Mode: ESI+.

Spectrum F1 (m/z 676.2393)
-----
70.0659 / 7 = C4H8N+
127.0396 / 8 = C6H7O3+
131.0490 / 8 = C9H7O+
139.0394 / 8 = C7H7O3+
163.0756 / 59 = C10H11O2+
189.0912 / 8 = C12H13O2+
193.0860 / 25 = C11H13O3+
206.1176 / 9 = C12H16NO2+
207.1022 / 11 = C12H15O3+
218.1172 / 10 = C13H16NO2+
224.1281 / 36 = C12H18NO3+
309.1125 / 14 = C19H17O4+
317.1383 / 16 = C18H21O5+
326.1390 / 24 = C19H20NO4+
336.1239 / 29 = C20H18NO4+
344.1491 / 35 = C19H22NO5+
350.1397 / 22 = C21H20NO4+
351.1219 / 7 = C21H19O5+
354.1326 / 31 = C20H20NO5+
356.1496 / 7 = C20H22NO5+
368.1510 / 48 = C21H22NO5+
384.1444 / 10 = C21H22NO6+
386.1602 / 100 = C21H24NO6+
488.1718 / 19 = C28H26NO7+
506.1832 / 46 = C28H28NO8+
524.1918 / 22 = C28H30NO9+
658.2277 / 9 = C36H36NO11+
676.2391 / 86 = C36H38NO12+ precursor
-----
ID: Ion C36H38NO12+, likely [M+H]+ of C36H37NO12; structure open. tR 116 s.

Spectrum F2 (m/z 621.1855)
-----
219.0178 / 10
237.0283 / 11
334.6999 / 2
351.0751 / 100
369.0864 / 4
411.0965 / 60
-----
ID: Tentative formulas, best first: C26H39O13P2+ (82% of fragment height). If right, neutral C26H38O13P2, [M+H]+. Assuming C26H39O13P2+: fragments: 411.0965 C15H25O9P2+, 351.0751 C13H21O7P2+, 237.0283 C4H15O7P2+, 219.0178 C4H13O6P2+. tR 194 s.

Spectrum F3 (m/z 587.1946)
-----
84.0455 / 4
96.9826 / 4
136.9671 / 5
334.6901 / 11
425.1407 / 63 = C18H26NaO10+
425.1837 / 5
458.3276 / 6
491.8247 / 5
549.7364 / 5
587.1925 / 100 = C24H36NaO15+ precursor
-----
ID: Tentative composition C24H36NaO15+. tR 210 s.

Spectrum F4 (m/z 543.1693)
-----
69.9990 / 3
79.9692 / 3
155.1614 / 4
213.2071 / 4
242.9955 / 4 = C3H8NaO11+
334.7117 / 12
381.1158 / 52 = C16H22NaO9+
422.9974 / 4
480.9301 / 4
543.1672 / 100 = C22H32NaO14+ precursor
-----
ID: Tentative composition C22H32NaO14+. tR 125 s.

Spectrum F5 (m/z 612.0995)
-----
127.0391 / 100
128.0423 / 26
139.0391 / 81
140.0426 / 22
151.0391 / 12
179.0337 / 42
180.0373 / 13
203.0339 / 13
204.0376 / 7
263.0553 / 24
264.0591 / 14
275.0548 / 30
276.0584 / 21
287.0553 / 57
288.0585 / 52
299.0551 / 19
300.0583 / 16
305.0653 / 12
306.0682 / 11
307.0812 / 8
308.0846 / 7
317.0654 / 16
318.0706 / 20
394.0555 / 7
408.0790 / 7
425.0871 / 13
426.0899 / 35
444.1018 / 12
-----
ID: Fragments with one fitting formula: 139.0391 C7H7O3+, 127.0391 C6H7O3+. tR 115 s.

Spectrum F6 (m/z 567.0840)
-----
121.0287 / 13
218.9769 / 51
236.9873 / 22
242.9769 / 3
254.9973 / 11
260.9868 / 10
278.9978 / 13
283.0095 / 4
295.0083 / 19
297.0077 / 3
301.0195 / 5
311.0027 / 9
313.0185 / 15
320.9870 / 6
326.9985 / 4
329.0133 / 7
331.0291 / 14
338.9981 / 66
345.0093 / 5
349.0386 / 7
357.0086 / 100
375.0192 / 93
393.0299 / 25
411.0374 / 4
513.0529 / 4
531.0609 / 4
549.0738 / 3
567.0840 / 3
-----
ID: Tentative formulas, best first: C20H23O19+ (97% of fragment height). If right, neutral C20H22O19, [M+H]+. Assuming C20H23O19+: assigned ions: 531.0609 C20H19O17+, 393.0299 C13H13O14+, 375.0192 C13H11O13+, 357.0086 C13H9O12+, 349.0386 C12H13O12+, 345.0093 C12H9O12+, 338.9981 C13H7O11+, 331.0291 C12H11O11+, 329.0133 C12H9O11+, 326.9985 C12H7O11+, 313.0185 C12H9O10+, 311.0027 C12H7O10+, 301.0195 C11H9O10+, 295.0083 C12H7O9+, 283.0095 C11H7O9+, 278.9978 C8H7O11+, 260.9868 C8H5O10+, 254.9973 C6H7O11+, 236.9873 C6H5O10+, 121.0287 C7H5O2+. tR 136 s.

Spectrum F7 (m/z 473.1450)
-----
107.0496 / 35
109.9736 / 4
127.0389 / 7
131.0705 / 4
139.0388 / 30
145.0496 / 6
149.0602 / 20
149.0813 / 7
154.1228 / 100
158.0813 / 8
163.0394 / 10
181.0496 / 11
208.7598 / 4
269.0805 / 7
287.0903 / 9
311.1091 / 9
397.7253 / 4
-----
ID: Tentative formulas, best first: C16H31N2O10P2+ (90% of fragment height); C21H27N2NaO7P+ (90% of fragment height). Assuming C16H31N2O10P2+: fragments: 269.0805 C8H19N2O4P2+, 181.0496 C9H9O4+, 158.0813 C7H12NO3+, 154.1228 C9H16NO+, 149.0813 C6H13O4+, 149.0602 C9H9O2+, 145.0496 C6H9O4+, 139.0388 C7H7O3+, 131.0705 C6H11O3+, 127.0389 C6H7O3+, 107.0496 C7H7O+. tR 115 s.

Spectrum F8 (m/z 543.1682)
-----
61.0289 / 2
64.9966 / 1
78.0962 / 2
85.0288 / 5 = C4H5O2+
97.0284 / 2
108.8879 / 2
115.9559 / 2
127.0396 / 2
145.0493 / 3 = C6H9O4+
216.8835 / 2
271.7514 / 2
273.0801 / 2
334.6858 / 4
334.7224 / 4
381.1158 / 64 = C16H22NaO9+
383.1028 / 10
384.1042 / 5
543.1677 / 100 = C22H32NaO14+ precursor
-----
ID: Ion C22H32NaO14+, likely [M+Na]+ of C22H32O14; structure open. Class: Organooxygen compounds. tR 207 s.

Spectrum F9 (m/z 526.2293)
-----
85.0289 / 3
137.0598 / 17 = C8H9O2+
145.0495 / 2
149.0600 / 2
151.0755 / 21 = C9H11O2+
175.0753 / 11 = C11H11O2+
271.0967 / 9 = C16H15O4+
273.1125 / 10 = C16H17O4+
299.1281 / 32 = C18H19O4+
317.1385 / 100 = C18H21O5+
-----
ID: [M+NH4]+ of C25H32O11; a weak lead is 4,7'-Epoxy-3'-methoxy-4',5,9,9'-lignanetetrol 9'-glucoside, COc1cc(C2Oc3c(O)cc(CCCO)cc3C2COC2OC(CO)C(O)C(O)C2O)ccc1O or something close to it. tR 123 s.
Ranked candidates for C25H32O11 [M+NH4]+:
4,7'-Epoxy-3'-methoxy-4',5,9,9'-lignanetetrol 9'-glucoside, COc1cc(C2Oc3c(O)cc(CCCO)cc3C2COC2OC(CO)C(O)C(O)C2O)ccc1O: 0.28
Massonianoside D, COc1cc(C2Oc3c(O)cc(CCCO)cc3C2CO)ccc1OC1OC(CO)C(O)C(O)C1O: 0.04
not listed: 0.68

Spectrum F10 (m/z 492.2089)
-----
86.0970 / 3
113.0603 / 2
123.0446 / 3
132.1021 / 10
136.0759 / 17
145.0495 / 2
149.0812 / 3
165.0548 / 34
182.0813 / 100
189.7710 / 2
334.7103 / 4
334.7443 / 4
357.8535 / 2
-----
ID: Tentative formulas, best first: C21H34NO12+ (77% of fragment height). Assuming C21H34NO12+: peaks explained: 182.0813 C9H12NO3+, 165.0548 C9H9O3+. tR 137 s.

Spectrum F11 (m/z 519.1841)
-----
67.9686 / 1
128.0827 / 1
150.0811 / 1
167.0556 / 2 = C5H11O6+
188.0706 / 18
205.0974 / 8
299.0619 / 7 = C9H15O11+
321.0945 / 1 = C14H18NaO7+
334.6916 / 4
344.9749 / 2
355.1085 / 1
356.1091 / 1
356.1509 / 1
359.0287 / 2
387.1412 / 26 = C19H24NaO7+
496.1241 / 1
503.0861 / 1
519.1843 / 100 = C24H32NaO11+ precursor
-----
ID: Tentative composition C24H32NaO11+. A better scan would help confirm this. tR 199 s.

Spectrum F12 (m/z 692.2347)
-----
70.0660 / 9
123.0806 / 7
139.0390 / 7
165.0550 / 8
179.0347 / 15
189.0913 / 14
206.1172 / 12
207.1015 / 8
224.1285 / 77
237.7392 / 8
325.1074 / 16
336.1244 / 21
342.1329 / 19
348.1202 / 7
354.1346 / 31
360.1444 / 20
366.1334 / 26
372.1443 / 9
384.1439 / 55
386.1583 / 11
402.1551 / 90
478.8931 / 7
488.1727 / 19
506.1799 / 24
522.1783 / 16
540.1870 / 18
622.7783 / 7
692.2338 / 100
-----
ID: Fragments with one fitting formula: 139.0390 C7H7O3+, 123.0806 C8H11O+, 70.0660 C4H8N+. Tentative formulas, best first: C36H38NO13+ (100% of fragment height). tR 116 s.

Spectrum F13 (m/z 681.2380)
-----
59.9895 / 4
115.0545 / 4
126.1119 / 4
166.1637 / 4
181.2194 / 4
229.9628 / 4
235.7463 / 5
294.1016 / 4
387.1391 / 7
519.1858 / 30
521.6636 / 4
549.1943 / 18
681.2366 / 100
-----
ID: Losses from the precursor: C5H8O4 to 549.1943, C6H10O5 to 519.1858. Fragments with one fitting formula: 115.0545 C9H7+. tR 121 s.

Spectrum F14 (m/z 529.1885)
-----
85.0289 / 1 = C4H5O2+
124.8844 / 1
130.1673 / 1
147.0441 / 10 = C9H7O2+
147.8786 / 1
303.0003 / 1
317.1374 / 1 = C16H22NaO5+
318.1424 / 1
320.1455 / 1
329.1380 / 1
367.1365 / 11 = C16H24NaO8+
373.0956 / 1 = C10H22NaO13+
529.1890 / 100 = C22H34NaO13+ precursor
-----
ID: Tentative composition C22H34NaO13+. tR 204 s.

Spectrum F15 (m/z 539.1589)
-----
55.0131 / 4
82.9337 / 8
85.0290 / 19 = C4H5O2+
95.9740 / 5
117.0865 / 6
127.0391 / 13 = C6H7O3+
137.8445 / 5
145.0495 / 8 = C6H9O4+
182.0328 / 6
185.0421 / 14 = C6H10NaO5+
186.9201 / 6
215.0508 / 7
275.0580 / 6
334.7345 / 13
334.7710 / 11
347.0941 / 50 = C12H20NaO10+
377.1057 / 22 = C13H22NaO11+
384.0341 / 7
423.0682 / 7
441.1583 / 7 = C15H30NaO13+
514.0810 / 6
539.1589 / 100 = C19H32NaO16+ precursor
-----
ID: Tentative composition C19H32NaO16+. tR 114 s.
Ranked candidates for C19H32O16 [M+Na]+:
CC(=O)OC1OC(COC2OCC(O)C(O)C2O)C(O)C(O)C1OC1OC(CO)C(O)C(O)C1O: 0.14
CC1OC(C(=O)O)C(OC2OC(CO)C(O)C(O)C2O)C(O)C1OC1OC(CO)C(O)C(O)C1O: 0.03
not listed: 0.83

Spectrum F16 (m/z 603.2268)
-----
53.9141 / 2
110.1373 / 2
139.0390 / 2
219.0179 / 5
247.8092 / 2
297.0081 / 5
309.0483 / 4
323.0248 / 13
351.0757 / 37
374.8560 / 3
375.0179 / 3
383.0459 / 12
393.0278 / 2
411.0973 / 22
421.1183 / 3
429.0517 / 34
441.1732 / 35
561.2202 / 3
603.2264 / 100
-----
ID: Losses from the precursor: C6H10O5 to 441.1732. Fragments with one fitting formula: 139.0390 C7H7O3+. tR 119 s.

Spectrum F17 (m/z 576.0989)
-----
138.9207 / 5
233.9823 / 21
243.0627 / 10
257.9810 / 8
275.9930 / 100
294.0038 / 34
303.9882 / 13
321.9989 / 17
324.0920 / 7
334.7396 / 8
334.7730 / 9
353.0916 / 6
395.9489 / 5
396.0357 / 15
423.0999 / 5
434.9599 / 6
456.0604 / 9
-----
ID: Losses from the precursor: C6H12O6 to 396.0357. Tentative formulas, best first: C17H28N3O15P2+ (87% of fragment height). If right, neutral C17H27N3O15P2, [M+H]+. Assuming C17H28N3O15P2+: main product ions: 396.0357 C11H16N3O9P2+, 395.9489 C5H8N3O14P2+, 275.9930 C7H8N3O5P2+, 257.9810 C8H5NO7P+, 243.0627 C7H16O7P+, 233.9823 C5H6N3O4P2+. tR 111 s.

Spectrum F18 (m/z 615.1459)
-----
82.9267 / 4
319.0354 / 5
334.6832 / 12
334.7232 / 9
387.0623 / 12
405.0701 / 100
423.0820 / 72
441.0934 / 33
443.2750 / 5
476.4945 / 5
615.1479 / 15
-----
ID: Tentative formulas, best first: C28H27N2O14+ (70% of fragment height). tR 113 s.

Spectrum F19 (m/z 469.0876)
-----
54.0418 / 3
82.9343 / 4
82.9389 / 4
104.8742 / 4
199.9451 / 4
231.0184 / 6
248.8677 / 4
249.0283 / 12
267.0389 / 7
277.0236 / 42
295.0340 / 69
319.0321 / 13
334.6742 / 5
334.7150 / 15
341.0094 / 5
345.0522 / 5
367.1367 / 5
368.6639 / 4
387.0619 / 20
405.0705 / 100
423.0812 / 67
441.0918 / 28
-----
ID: Losses from the precursor: CO to 441.0918, CH2O2 to 423.0812, CH2O2 + H2O to 405.0705. Tentative formulas, best first: C22H17N2O10+ (77% of fragment height). Assuming C22H17N2O10+: peaks explained: 441.0918 C21H17N2O9+, 423.0812 C21H15N2O8+, 405.0705 C21H13N2O7+, 387.0619 C21H11N2O6+. tR 127 s.

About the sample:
Organism: Pinus banksiana
Mass spectrometer: Orbitrap Fusion
Sample: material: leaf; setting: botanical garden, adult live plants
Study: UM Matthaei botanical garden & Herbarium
